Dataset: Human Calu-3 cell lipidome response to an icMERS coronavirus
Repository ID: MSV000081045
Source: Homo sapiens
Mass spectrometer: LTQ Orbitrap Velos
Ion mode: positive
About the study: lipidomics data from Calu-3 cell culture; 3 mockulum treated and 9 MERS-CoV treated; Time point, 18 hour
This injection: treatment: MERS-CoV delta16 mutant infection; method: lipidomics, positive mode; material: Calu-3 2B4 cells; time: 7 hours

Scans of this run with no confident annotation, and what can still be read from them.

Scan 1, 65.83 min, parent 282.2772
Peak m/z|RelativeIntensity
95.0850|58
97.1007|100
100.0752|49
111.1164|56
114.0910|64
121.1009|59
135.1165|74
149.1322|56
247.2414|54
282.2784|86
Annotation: Tentatively the lipid FA 18:1 amide (C18H35NO, [M+H]+). Estimated probability 0.62.
Peak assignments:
  95.0850: C7H11+
  97.1007: C7H13+
  100.0752: C5H10NO+
  111.1164: C8H15+
  114.0910: C6H12NO+
  121.1009: C9H13+
  135.1165: C10H15+
  149.1322: C11H17+
  247.2414: C18H31+ loss of H2O + NH3
  282.2784: precursor

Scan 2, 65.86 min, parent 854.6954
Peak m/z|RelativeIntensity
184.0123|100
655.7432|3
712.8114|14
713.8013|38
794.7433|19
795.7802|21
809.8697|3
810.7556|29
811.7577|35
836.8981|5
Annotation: Tentative composition C50H97NO7P+. This scan alone may not settle the call. Much of the strong signal is not assigned to this ion.

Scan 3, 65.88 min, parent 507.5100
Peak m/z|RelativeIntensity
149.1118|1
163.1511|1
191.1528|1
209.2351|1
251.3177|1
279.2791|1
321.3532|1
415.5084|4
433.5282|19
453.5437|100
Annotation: Reads as inorganic or metal-containing ion. Estimated probability 0.80.

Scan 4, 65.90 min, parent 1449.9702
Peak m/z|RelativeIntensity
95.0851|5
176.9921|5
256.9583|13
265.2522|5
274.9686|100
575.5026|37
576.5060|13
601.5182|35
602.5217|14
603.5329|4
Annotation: Tentative composition C79H144NaO17P2+. Estimated probability 0.64.
Peak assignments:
  95.0851: C7H11+
  176.9921: C3H7NaO5P+
  256.9583: C3H8NaO8P2+
  265.2522: C18H33O+
  274.9686: C3H10NaO9P2+

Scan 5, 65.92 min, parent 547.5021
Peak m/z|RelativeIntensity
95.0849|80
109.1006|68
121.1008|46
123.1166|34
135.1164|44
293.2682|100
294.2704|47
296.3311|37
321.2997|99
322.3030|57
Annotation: Tentative composition C34H68NaO3+. Another ion of the same compound would help confirm this.

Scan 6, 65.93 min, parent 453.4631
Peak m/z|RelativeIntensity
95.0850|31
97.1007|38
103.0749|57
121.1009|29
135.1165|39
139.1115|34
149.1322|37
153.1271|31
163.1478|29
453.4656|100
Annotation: Tentatively methyl nonacosanoate, CCCCCCCCCCCCCCCCCCCCCCCCCCCCC(=O)OC or a related isomer (C30H60O2, [M+H]+). Likely class: Fatty Acyls. Estimated probability 0.51.
Candidates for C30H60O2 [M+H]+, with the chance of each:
  methyl nonacosanoate, CCCCCCCCCCCCCCCCCCCCCCCCCCCCC(=O)OC 0.37
  ethyl octacosanoate, CCCCCCCCCCCCCCCCCCCCCCCCCCCC(=O)OCC 0.06
  Octyl docosanoate, CCCCCCCCCCCCCCCCCCCCCC(=O)OCCCCCCCC 0.04
  not listed 0.53
Peak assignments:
  95.0850: C7H11+
  97.1007: C7H13+
  103.0749: C5H11O2+
  121.1009: C9H13+
  135.1165: C10H15+
  139.1115: C9H15O+
  149.1322: C11H17+
  153.1271: C10H17O+
  163.1478: C12H19+
  453.4656: precursor

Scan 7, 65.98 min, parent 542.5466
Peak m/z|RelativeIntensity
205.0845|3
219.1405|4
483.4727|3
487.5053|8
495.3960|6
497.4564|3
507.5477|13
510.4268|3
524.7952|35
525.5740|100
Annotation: Tentative composition C34H72NO3+. This scan alone may not settle the call. Much of the strong signal is not assigned to this ion.

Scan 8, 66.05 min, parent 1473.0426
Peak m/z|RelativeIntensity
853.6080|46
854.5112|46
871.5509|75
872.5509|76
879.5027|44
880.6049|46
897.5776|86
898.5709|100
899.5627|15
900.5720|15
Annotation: Tentative composition C81H152NO17P2+. This scan alone may not settle the call. Much of the strong signal is not assigned to this ion.

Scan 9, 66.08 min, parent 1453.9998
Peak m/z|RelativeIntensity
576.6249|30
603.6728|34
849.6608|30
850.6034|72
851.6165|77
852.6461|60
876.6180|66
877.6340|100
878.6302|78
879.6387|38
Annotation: Tentative composition C81H147O17P2+. Another ion of the same compound would help confirm this. Much of the strong signal is not assigned to this ion.

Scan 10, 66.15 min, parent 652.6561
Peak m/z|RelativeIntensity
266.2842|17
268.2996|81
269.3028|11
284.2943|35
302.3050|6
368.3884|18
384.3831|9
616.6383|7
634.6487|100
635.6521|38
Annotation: Tentatively the lipid Cer 42:0;O2 (C42H85NO3, [M+H]+). Estimated probability 0.66.
Peak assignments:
  266.2842: C18H36N+
  268.2996: C18H38N+
  284.2943: C18H38NO+
  302.3050: C18H40NO2+
  368.3884: C24H50NO+
  384.3831: C24H50NO2+
  616.6383: C42H82NO+ loss of 2 H2O
  634.6487: C42H84NO2+ loss of H2O

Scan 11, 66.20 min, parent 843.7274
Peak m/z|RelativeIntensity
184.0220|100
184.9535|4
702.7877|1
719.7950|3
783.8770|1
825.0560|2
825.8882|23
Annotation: Tentative composition C49H100N2O6P+. This scan alone may not settle the call. Much of the strong signal is not assigned to this ion.

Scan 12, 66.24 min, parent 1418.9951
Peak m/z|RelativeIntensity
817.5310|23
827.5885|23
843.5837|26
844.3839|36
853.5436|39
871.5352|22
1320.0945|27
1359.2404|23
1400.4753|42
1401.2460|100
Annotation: Tentative composition C77H146NO17P2+. This scan alone may not settle the call. Much of the strong signal is not assigned to this ion.

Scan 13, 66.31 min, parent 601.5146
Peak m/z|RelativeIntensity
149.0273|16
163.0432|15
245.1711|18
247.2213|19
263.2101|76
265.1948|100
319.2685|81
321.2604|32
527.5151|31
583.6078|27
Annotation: Tentative composition C39H69O4+.

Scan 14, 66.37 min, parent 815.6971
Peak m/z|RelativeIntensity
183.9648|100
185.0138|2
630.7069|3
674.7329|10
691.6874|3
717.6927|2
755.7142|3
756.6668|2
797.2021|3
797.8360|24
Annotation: Tentative composition C47H96N2O6P+. This scan alone may not settle the call. Much of the strong signal is not assigned to this ion.

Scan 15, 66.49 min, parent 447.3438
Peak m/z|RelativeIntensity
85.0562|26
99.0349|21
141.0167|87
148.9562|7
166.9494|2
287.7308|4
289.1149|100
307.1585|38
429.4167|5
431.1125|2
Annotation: Tentative composition C28H47O4+. This scan alone may not settle the call. Much of the strong signal is not assigned to this ion.

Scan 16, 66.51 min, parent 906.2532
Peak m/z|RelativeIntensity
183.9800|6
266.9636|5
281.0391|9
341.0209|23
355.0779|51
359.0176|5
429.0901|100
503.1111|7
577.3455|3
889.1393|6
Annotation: Reads as siloxane background ion. Estimated probability 0.95.

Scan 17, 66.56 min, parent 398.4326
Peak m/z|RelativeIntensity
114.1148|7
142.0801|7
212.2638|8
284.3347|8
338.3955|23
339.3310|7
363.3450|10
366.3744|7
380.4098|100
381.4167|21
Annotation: Composition C26H56NO+; not identified further. This scan alone may not settle the call. Much of the strong signal is not assigned to this ion.

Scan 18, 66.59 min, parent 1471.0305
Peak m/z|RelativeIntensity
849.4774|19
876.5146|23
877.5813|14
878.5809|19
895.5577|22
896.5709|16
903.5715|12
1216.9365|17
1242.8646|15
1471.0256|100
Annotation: Tentative composition C81H150NO17P2+. This scan alone may not settle the call. Much of the strong signal is not assigned to this ion.

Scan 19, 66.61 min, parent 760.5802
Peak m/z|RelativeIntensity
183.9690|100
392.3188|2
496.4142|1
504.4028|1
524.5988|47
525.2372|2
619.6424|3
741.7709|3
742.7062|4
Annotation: Tentative composition C42H83NO8P+. This scan alone may not settle the call. Much of the strong signal is not assigned to this ion.

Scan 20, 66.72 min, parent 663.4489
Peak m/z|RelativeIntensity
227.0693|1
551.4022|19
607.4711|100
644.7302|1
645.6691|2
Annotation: Composition C42H64O4P+; not identified further. This scan alone may not settle the call.

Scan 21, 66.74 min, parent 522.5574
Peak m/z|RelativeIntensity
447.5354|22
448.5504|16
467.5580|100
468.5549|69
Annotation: Reads as inorganic or metal-containing ion. Estimated probability 0.80.

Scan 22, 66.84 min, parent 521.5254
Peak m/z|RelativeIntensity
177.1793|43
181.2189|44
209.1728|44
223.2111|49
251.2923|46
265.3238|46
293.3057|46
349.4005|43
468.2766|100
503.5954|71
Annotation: Reads as inorganic or metal-containing ion. This scan alone may not settle the call. Estimated probability 0.78.

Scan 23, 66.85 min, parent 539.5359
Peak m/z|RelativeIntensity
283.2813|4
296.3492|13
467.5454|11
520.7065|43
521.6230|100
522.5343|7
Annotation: Reads as inorganic or metal-containing ion. Estimated probability 0.65.

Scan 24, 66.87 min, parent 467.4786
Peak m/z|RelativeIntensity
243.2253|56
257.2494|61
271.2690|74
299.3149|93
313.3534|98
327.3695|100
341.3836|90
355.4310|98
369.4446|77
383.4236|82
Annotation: Tentative composition C31H63O2+. This scan alone may not settle the call. Much of the strong signal is not assigned to this ion.

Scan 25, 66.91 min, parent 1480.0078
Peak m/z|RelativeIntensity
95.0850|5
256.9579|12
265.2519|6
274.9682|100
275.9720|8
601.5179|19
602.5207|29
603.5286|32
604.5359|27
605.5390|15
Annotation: Tentative composition C81H148NaO17P2+. What was isolated is the M+2 isotope of that ion.

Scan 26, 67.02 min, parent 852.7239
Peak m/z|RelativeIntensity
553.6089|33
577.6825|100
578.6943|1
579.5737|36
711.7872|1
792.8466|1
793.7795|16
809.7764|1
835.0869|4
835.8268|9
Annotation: Tentative composition C51H98NO8+. This scan alone may not settle the call.

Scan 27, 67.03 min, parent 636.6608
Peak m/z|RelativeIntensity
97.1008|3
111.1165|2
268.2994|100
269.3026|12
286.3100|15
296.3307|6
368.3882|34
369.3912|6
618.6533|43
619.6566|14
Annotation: Tentatively N-[(2S,3R)-3-hydroxyoctadecan-2-yl]tetracosanamide, CCCCCCCCCCCCCCCCCCCCCCCC(=O)NC(C)C(O)CCCCCCCCCCCCCCC or a related isomer (C42H85NO2, [M+H]+). Estimated probability 0.57.
Candidates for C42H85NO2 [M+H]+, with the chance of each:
  N-[(2S,3R)-3-hydroxyoctadecan-2-yl]tetracosanamide, CCCCCCCCCCCCCCCCCCCCCCCC(=O)NC(C)C(O)CCCCCCCCCCCCCCC 0.57
  N-(1-hydroxyoctadecan-2-yl)tetracosanamide, CCCCCCCCCCCCCCCCCCCCCCCC(=O)NC(CO)CCCCCCCCCCCCCCCC 0.08
  not listed 0.35
Peak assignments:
  268.2994: C18H38N+
  286.3100: C18H40NO+
  296.3307: C20H42N+
  368.3882: C24H50NO+
  618.6533: C42H84NO+ loss of H2O

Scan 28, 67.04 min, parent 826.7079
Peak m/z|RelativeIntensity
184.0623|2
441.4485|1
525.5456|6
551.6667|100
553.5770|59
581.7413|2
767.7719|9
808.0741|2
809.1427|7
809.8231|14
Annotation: Composition C49H96NO8+; not identified further. This scan alone may not settle the call.

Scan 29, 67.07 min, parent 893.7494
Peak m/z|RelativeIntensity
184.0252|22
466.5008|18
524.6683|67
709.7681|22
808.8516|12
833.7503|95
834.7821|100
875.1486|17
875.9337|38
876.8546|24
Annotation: Tentative composition C53H101N2O8+. Another ion of the same compound would help confirm this.

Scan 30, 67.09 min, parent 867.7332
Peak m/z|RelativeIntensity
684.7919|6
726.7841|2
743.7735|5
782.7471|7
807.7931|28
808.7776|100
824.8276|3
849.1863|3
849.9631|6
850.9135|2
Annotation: Composition C51H99N2O8+; not identified further. Another ion of the same compound would help confirm this. Much of the strong signal is not assigned to this ion.
